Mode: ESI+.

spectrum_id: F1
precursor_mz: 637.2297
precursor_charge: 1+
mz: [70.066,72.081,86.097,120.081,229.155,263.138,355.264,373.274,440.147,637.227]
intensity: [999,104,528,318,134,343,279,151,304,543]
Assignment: Small ions: 86.097 C5H12N+, 72.081 C4H10N+, 70.066 C4H8N+. Eluted at 3.6 min.

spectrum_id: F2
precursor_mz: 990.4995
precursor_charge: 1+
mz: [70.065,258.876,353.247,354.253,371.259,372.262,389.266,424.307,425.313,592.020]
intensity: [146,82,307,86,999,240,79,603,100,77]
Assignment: Small ions: 70.065 C4H8N+. Eluted at 3.7 min.

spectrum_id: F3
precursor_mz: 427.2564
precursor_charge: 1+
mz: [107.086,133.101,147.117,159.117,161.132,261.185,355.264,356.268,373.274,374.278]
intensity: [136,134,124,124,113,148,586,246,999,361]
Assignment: Small ions: 161.132 C12H17+, 159.117 C12H15+, 147.117 C11H15+, 133.101 C10H13+, 107.086 C8H11+. Eluted at 3.8 min.

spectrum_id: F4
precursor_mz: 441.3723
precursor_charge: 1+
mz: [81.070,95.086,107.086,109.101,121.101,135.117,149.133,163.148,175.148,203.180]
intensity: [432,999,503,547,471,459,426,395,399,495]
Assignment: Ion formula C30H49O2+; adduct and structure open. A better scan would help confirm this. Eluted at 4.4 min.
Annotated peaks: 81.070: C6H9+; 95.086: C7H11+; 107.086: C8H11+; 109.101: C8H13+; 121.101: C9H13+; 135.117: C10H15+; 149.133: C11H17+; 163.148: C12H19+; 175.148: C13H19+; 203.180: C15H23+

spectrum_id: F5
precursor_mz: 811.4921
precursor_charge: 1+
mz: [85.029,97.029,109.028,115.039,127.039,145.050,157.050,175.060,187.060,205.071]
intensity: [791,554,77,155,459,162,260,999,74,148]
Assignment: Small ions: 115.039 C5H7O3+, 85.029 C4H5O2+. Eluted at 4.4 min.

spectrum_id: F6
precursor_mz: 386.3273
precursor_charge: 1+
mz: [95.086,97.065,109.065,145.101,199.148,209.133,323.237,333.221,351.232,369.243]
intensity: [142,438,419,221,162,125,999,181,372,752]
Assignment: Ion formula probably C22H44NO4+. Much of the strong signal is not assigned to this ion. Eluted at 4.4 min.

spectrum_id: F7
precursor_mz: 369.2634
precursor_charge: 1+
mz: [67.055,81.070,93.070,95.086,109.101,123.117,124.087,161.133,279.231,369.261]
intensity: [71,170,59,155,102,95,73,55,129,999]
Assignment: Small ions: 161.133 C12H17+, 123.117 C9H15+, 109.101 C8H13+, 95.086 C7H11+, 93.070 C7H9+, 81.070 C6H9+, 67.055 C5H7+. Eluted at 4.6 min.

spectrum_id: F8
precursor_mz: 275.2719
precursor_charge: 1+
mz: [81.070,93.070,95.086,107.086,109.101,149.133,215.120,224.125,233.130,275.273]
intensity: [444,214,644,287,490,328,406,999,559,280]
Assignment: Small ions: 149.133 C11H17+, 109.101 C8H13+, 107.086 C8H11+, 95.086 C7H11+, 93.070 C7H9+, 81.070 C6H9+. Eluted at 4.8 min.

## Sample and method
Organism or sample type: Mus musculus
Acquired on: QExactive
Time: 1 week
Strain: DBA/2J
Material: feces
Data set: Mouse Paroxetine administration
Accession: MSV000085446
